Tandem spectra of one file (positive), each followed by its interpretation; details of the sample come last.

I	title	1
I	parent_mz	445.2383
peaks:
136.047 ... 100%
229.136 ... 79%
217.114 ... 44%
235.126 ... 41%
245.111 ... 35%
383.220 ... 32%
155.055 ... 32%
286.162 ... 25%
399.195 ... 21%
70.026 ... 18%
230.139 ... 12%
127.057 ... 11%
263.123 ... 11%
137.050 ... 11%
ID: Probably not a sample metabolite as such: magnesium adduct ion, MgC17H38N2O8Na+. RT 3.3 min.

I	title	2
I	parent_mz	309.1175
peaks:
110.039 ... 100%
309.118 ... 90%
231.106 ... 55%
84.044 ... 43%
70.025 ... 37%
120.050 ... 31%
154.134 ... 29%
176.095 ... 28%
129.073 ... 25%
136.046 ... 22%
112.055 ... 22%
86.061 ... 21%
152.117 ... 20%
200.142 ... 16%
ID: By mass alone: 86.061 C4H8NO+, 84.044 C4H6NO+. Possible markers: 84.044 (glutamate or glutamine fragment). RT 4.1 min.

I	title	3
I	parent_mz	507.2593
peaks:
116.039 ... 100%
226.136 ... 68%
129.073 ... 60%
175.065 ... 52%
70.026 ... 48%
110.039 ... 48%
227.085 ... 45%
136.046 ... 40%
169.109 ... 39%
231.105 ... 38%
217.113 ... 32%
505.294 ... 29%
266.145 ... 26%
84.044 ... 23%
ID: By mass alone: 84.044 C4H6NO+. Possible markers: 84.044 (glutamate or glutamine fragment). RT 3.9 min.

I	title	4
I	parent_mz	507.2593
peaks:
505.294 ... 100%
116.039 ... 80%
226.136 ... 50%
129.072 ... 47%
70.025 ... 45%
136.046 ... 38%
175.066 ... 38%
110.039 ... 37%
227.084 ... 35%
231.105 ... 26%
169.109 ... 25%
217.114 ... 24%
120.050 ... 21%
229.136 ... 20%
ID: No confident match or formula. RT 3.8 min.

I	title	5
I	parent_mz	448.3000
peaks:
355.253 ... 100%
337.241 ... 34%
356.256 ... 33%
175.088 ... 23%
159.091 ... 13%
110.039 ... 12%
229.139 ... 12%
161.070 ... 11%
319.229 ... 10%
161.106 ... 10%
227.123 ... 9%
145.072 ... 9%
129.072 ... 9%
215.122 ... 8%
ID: Unknown. RT 4.0 min.

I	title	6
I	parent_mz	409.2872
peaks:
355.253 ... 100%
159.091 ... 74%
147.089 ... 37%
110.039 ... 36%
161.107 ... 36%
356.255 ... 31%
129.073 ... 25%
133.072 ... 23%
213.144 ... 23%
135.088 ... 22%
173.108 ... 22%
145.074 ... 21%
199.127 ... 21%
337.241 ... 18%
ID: By mass alone: 161.107 C10H13N2+, 159.091 C10H11N2+. Possible markers: 159.091 (tryptophan immonium). RT 4.1 min.

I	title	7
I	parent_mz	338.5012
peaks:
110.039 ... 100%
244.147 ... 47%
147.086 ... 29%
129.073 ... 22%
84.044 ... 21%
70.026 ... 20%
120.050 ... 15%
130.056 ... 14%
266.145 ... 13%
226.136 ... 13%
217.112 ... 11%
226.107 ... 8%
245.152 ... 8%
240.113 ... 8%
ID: By mass alone: 84.044 C4H6NO+. Possible markers: 84.044 (glutamate or glutamine fragment). RT 3.8 min.

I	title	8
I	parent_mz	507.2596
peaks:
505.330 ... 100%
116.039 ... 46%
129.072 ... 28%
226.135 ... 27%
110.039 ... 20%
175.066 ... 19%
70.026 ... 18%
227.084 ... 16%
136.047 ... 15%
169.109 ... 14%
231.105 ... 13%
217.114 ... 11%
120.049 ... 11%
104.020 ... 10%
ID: No confident match or formula. RT 4.0 min.

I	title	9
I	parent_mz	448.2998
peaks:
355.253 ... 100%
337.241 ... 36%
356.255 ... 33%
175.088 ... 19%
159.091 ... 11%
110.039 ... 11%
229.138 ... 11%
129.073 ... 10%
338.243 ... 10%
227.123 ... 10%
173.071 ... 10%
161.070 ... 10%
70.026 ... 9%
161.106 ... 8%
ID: No confident match or formula. RT 4.0 min.

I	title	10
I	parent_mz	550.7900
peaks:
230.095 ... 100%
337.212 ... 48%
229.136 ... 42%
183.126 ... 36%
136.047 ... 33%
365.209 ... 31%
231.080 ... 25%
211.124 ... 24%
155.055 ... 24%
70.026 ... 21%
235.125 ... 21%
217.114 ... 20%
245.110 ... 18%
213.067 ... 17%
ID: No annotation. RT 3.2 min.

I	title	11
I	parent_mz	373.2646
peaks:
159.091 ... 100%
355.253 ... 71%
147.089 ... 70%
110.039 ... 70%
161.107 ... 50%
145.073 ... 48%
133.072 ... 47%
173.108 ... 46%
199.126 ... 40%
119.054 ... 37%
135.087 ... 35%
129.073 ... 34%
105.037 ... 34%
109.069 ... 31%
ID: Neutral losses: H2O to 355.253. By mass alone: 161.107 C10H13N2+, 159.091 C10H11N2+. Possible markers: 159.091 (tryptophan immonium). RT 4.1 min.

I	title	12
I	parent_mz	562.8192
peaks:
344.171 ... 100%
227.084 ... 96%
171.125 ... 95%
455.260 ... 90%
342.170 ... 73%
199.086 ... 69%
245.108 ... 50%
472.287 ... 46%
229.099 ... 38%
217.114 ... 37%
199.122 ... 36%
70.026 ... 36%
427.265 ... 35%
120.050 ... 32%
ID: Unknown. RT 3.4 min.

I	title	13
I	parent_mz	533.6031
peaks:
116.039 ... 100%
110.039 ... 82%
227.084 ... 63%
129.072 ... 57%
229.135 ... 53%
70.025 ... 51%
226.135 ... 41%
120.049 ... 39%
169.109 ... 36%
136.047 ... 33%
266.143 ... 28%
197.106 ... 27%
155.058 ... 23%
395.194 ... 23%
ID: No confident match or formula. RT 3.9 min.

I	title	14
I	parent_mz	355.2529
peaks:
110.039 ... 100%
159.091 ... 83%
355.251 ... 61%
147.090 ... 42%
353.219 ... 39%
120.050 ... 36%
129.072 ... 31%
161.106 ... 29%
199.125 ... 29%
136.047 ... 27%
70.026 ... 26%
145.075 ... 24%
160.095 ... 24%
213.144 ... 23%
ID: Unassigned. RT 4.1 min.

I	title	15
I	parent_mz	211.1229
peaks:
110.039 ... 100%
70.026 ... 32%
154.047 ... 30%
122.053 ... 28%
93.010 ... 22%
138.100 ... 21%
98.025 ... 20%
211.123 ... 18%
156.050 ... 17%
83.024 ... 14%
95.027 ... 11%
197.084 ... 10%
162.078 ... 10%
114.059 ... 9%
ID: Unassigned. RT 4.3 min.

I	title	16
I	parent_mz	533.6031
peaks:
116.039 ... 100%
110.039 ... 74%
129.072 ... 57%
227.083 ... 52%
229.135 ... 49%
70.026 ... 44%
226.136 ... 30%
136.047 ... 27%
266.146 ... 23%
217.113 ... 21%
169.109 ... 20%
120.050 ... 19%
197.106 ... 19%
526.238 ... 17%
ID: Not annotated. RT 3.9 min.

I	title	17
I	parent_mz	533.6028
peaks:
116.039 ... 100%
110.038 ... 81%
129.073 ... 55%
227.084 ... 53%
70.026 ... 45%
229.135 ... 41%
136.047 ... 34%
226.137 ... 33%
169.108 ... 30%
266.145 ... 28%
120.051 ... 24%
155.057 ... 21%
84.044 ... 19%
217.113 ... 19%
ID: By mass alone: 169.108 C7H13N4O+, 84.044 C4H6NO+. Possible markers: 84.044 (glutamate or glutamine fragment). RT 4.2 min.

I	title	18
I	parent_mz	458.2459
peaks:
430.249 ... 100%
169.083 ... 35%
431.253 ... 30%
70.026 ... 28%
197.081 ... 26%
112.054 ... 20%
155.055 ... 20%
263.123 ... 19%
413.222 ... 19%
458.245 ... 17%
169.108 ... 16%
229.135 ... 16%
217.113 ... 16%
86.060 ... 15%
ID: Neutral losses: CO to 430.249, CH3NO to 413.222. By mass alone: 169.108 C7H13N4O+, 86.060 C4H8NO+. RT 2.8 min.

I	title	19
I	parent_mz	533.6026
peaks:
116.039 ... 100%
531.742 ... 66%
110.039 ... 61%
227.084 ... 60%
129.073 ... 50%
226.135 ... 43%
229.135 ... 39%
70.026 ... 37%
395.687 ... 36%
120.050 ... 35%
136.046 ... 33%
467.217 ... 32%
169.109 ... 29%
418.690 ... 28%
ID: No confident match or formula. RT 4.0 min.

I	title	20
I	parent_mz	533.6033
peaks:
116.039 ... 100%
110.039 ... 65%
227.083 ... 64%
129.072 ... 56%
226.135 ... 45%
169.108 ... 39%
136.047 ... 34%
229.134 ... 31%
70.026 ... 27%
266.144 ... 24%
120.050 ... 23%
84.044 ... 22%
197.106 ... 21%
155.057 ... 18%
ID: By mass alone: 169.108 C7H13N4O+, 84.044 C4H6NO+. Possible markers: 84.044 (glutamate or glutamine fragment). RT 4.2 min.

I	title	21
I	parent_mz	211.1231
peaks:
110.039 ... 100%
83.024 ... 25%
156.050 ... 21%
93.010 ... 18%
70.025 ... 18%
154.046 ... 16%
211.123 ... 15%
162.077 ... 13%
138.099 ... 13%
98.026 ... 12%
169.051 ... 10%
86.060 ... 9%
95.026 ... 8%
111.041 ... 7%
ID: No confident match or formula. RT 4.1 min.

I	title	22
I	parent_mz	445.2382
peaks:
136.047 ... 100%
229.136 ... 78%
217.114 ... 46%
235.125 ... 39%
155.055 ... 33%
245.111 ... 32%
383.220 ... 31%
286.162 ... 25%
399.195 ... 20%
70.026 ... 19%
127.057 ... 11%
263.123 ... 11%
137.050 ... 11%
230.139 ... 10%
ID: Probably not a sample metabolite as such: magnesium adduct ion, MgC17H38N2O8Na+. RT 3.3 min.

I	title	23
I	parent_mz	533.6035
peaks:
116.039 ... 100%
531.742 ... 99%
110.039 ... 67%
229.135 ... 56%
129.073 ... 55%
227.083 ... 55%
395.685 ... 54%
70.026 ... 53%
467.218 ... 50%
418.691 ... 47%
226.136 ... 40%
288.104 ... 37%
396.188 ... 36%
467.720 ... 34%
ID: Unassigned. RT 4.0 min.

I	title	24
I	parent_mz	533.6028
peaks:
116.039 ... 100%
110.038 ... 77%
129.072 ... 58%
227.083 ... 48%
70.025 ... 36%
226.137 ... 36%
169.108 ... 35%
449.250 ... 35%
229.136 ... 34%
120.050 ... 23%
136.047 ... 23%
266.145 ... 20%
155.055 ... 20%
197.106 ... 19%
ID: By mass alone: 169.108 C7H13N4O+. RT 4.3 min.

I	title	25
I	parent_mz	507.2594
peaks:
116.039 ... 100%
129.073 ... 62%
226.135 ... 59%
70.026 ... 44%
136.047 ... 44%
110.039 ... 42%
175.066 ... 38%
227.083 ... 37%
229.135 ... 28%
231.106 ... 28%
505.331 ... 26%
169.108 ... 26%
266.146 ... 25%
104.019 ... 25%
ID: By mass alone: 169.108 C7H13N4O+. RT 3.9 min.

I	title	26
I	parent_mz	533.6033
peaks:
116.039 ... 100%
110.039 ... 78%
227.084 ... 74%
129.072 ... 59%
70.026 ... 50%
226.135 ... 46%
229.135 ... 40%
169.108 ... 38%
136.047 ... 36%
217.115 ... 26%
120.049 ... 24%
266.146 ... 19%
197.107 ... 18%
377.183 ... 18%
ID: Unassigned. RT 4.2 min.

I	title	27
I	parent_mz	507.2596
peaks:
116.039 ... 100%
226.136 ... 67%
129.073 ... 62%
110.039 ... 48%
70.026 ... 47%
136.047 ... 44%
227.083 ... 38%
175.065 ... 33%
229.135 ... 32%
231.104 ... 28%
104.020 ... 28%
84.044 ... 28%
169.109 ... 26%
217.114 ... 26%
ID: By mass alone: 84.044 C4H6NO+. Possible markers: 84.044 (glutamate or glutamine fragment). RT 3.9 min.

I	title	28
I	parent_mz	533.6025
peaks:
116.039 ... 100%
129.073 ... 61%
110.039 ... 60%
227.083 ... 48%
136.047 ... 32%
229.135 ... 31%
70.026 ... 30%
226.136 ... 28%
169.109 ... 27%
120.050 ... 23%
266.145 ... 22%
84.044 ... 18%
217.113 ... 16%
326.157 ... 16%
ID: By mass alone: 84.044 C4H6NO+. Possible markers: 84.044 (glutamate or glutamine fragment). RT 4.1 min.

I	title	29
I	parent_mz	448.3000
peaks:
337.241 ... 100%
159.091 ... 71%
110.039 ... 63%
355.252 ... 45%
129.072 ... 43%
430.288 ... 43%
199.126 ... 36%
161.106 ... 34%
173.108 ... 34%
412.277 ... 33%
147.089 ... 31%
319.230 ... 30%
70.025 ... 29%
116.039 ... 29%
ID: Neutral losses: H2O to 430.288, 2 H2O to 412.277. RT 3.9 min.

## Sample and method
Sample origin: Paenibacillus
Mass spectrometer: impact HD
Preparation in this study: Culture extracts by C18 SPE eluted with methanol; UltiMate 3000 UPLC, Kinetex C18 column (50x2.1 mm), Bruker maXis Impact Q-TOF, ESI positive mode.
Medium: BHI
Time: 48 h
Material: bacterial culture extract
Data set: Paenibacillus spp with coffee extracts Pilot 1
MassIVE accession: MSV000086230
